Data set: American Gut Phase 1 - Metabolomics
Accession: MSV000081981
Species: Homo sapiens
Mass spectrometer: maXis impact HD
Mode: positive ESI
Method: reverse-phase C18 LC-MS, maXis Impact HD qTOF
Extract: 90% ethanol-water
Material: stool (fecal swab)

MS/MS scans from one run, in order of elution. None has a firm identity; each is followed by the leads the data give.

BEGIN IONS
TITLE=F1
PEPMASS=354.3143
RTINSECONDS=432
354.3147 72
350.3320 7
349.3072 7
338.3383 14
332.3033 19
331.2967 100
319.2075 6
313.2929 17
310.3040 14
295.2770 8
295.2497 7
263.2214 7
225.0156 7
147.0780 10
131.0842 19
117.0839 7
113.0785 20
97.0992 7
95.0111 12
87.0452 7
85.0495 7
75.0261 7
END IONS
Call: No formula scored well. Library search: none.

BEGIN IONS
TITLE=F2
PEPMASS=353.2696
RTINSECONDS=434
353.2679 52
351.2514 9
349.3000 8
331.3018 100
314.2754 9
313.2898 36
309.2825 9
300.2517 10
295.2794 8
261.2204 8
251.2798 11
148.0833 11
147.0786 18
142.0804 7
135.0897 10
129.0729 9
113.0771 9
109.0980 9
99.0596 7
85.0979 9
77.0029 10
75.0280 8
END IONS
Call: Ion formula probably C21H37O4+. This scan alone may not settle the call. Some main peaks are unassigned, so the spectrum may be mixed.

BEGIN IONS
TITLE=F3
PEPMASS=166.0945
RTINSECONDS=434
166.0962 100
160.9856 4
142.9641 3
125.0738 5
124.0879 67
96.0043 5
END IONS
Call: Likely formula C8H11N3O ([M+H]+, ion C8H12N3O+).
